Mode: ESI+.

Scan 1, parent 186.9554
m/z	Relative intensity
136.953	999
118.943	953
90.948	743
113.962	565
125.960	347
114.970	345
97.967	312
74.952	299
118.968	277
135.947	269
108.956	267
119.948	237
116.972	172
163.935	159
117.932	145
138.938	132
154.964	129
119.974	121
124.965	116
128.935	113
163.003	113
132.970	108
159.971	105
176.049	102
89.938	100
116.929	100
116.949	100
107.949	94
Reads as inorganic or metal-containing ion. This scan alone may not settle the call. RT = 9.8 min

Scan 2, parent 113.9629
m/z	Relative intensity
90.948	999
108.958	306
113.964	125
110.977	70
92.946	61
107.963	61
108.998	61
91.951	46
Reads as inorganic or metal-containing ion. RT = 9.8 min

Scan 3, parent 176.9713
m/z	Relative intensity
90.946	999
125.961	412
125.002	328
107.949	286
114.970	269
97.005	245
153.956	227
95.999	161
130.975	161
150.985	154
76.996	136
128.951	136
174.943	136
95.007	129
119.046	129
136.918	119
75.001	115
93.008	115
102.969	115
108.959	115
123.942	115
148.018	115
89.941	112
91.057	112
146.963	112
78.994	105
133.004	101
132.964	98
Reads as inorganic or metal-containing ion. This scan alone may not settle the call. RT = 10.0 min

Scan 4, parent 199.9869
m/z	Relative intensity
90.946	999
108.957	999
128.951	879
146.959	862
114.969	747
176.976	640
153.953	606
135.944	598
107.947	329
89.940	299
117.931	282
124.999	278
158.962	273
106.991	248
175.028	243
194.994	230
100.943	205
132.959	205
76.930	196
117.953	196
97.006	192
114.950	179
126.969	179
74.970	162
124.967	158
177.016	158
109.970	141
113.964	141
Reads as inorganic or metal-containing ion. This scan alone may not settle the call. RT = 10.1 min

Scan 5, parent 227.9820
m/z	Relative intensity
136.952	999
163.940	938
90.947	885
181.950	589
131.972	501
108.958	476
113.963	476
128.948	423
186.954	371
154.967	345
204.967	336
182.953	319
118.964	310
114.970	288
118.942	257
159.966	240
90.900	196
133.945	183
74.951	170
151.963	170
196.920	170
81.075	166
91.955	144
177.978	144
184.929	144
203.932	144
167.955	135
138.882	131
Reads as inorganic or metal-containing ion. RT = 10.2 min

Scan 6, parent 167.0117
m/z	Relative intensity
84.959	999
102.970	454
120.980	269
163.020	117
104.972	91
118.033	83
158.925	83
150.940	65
Probably not a sample metabolite as such: calcium adduct ion, CaC3H8N2O2Na+. RT = 10.2 min

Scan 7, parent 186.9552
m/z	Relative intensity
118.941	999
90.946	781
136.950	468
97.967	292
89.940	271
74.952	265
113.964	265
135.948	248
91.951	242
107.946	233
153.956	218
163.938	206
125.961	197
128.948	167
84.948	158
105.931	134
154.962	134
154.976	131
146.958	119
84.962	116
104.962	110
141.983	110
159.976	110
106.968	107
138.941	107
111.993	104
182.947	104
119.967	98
Reads as inorganic or metal-containing ion. This scan alone may not settle the call. RT = 10.3 min

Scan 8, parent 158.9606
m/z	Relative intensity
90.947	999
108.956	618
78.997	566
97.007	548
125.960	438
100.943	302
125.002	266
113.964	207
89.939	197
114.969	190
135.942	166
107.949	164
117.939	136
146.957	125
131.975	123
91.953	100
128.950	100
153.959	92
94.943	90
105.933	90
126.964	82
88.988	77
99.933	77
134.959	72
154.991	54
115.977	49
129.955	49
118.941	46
Reads as inorganic or metal-containing ion. RT = 10.3 min

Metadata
Listed for the study as a whole: Mus musculus, Trypanosoma cruzi
Instrument: maXis
Data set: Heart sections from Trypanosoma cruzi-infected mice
